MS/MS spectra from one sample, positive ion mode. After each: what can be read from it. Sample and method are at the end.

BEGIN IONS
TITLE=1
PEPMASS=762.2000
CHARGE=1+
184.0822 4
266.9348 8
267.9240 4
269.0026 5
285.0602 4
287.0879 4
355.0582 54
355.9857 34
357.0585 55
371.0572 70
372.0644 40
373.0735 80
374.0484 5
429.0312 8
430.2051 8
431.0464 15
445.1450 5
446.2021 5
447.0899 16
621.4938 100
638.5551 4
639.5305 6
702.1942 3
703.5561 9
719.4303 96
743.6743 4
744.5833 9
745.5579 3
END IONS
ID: Likely siloxane background ion. This scan alone may not settle the call. Retention time: 1089 s.

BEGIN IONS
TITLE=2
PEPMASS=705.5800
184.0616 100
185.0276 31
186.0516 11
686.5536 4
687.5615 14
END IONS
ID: Ion formula probably C40H82O7P+. This scan alone may not settle the call. Some main peaks are unassigned, so the spectrum may be mixed. Retention time: 1099 s.

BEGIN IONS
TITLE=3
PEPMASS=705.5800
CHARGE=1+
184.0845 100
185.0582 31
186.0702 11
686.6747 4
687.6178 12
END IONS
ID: Ion formula probably C40H82O7P+. This scan alone may not settle the call. Retention time: 1107 s.

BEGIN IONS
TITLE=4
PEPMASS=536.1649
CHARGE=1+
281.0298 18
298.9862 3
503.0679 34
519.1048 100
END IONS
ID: Likely siloxane background ion. This scan alone may not settle the call. Retention time: 1133 s.

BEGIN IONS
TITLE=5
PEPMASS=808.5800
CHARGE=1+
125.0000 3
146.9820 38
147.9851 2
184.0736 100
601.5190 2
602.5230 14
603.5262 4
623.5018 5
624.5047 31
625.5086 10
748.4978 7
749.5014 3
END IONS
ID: A weak lead: PC 38:5, C46H82NO8P, [M+H]+. Retention time: 1156 s.
Assigned peaks: m/z 184.0736 C5H15NO4P+

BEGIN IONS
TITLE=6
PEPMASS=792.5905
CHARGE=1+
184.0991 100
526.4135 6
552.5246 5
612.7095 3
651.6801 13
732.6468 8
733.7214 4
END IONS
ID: Ion formula probably C46H83NO7P+. Some main peaks are unassigned, so the spectrum may be mixed. Retention time: 1193 s.

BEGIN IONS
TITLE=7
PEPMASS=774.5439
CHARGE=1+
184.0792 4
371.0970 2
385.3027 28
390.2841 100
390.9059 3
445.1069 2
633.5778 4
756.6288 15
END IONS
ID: The ion is C45H77NO7P+. This scan alone may not settle the call. Retention time: 1195 s.

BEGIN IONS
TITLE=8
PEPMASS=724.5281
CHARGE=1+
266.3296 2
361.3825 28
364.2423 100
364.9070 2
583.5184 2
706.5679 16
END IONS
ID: Ion formula probably C41H75NO7P+. This scan alone may not settle the call. Retention time: 1215 s.

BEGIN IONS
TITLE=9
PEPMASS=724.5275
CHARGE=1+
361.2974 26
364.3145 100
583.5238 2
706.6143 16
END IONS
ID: The ion is C41H75NO7P+. This scan alone may not settle the call. Retention time: 1224 s.
Assigned peaks: m/z 361.2974 C23H39NO2+•

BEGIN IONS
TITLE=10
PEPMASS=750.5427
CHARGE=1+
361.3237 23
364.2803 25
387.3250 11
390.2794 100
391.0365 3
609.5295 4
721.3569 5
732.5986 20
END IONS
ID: Ion formula probably C43H77NO7P+. Retention time: 1226 s.
Assigned peaks: m/z 387.3250 C26H43O2+; m/z 390.2794 C27H36NO+

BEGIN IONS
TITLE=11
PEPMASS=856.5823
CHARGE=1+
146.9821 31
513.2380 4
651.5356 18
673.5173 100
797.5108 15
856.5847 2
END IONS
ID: A weak lead: PC 40:6, C48H84NO8P, [M+Na]+. Retention time: 1228 s.
Assigned peaks: m/z 146.9821 C2H5NaO4P+; m/z 797.5108 C45H75NaO8P+; m/z 856.5847 precursor

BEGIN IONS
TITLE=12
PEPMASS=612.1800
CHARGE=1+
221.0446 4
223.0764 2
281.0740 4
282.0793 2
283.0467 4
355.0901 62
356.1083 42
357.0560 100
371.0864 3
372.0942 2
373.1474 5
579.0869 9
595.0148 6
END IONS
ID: Likely siloxane background ion. This scan alone may not settle the call. Retention time: 1231 s.

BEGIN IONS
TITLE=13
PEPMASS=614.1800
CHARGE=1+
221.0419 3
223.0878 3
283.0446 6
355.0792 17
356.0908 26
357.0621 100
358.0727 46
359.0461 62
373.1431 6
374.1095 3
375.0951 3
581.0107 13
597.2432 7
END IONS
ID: Candidate ion formulas, none certain: C29H32N3O10S+ (score 0.08, explains 88%). Retention time: 1233 s.

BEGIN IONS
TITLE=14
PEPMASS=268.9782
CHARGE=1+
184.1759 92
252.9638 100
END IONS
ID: Likely inorganic or metal-containing ion. This scan alone may not settle the call. Retention time: 1235 s.

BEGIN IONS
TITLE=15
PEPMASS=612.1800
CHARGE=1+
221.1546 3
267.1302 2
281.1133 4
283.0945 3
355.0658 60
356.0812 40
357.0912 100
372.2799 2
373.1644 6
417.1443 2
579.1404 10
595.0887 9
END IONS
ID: Likely siloxane background ion. This scan alone may not settle the call. Retention time: 1241 s.

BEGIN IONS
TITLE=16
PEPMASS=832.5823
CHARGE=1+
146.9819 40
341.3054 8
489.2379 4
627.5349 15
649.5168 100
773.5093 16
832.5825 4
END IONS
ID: A weak lead: PC 38:4, C46H84NO8P, [M+Na]+. Retention time: 1255 s.
Assigned peaks: m/z 146.9819 C2H5NaO4P+; m/z 341.3054 C21H41O3+; m/z 489.2379 C25H39NaO6P+; m/z 773.5093 C43H75NaO8P+; m/z 832.5825 precursor

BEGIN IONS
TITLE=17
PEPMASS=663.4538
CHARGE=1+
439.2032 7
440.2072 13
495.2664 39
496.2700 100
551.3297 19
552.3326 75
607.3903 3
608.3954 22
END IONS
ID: Likely Tris(2,4-di-tert-butylphenyl)phosphate, CC(C)(C)c1ccc(OP(=O)(Oc2ccc(C(C)(C)C)cc2C(C)(C)C)Oc2ccc(C(C)(C)C)cc2C(C)(C)C)c(C(C)(C)C)c1 (C42H63O4P, [M+H]+). Retention time: 1273 s.

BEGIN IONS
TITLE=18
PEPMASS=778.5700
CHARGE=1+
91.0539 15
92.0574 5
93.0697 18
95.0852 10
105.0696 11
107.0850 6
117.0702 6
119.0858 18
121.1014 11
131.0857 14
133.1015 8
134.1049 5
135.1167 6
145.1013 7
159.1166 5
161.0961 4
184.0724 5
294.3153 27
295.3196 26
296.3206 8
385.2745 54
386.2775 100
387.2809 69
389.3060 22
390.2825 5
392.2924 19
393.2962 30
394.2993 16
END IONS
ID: Low-mass fragments fit 159.1166 C12H15+, 145.1013 C11H13+, 135.1167 C10H15+, 133.1015 C10H13+, 131.0857 C10H11+, 121.1014 C9H13+, 119.0858 C9H11+, 117.0702 C9H9+, 107.0850 C8H11+, 105.0696 C8H9+, 95.0852 C7H11+, 93.0697 C7H9+, 91.0539 C7H7+. Retention time: 1297 s.

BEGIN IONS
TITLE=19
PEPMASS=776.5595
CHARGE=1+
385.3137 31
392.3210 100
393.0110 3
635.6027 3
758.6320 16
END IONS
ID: The ion is C45H79NO7P+. This scan alone may not settle the call. Retention time: 1303 s.

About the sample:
Organism: Homo sapiens
Mass spectrometer: LTQ Velos ETD
Sample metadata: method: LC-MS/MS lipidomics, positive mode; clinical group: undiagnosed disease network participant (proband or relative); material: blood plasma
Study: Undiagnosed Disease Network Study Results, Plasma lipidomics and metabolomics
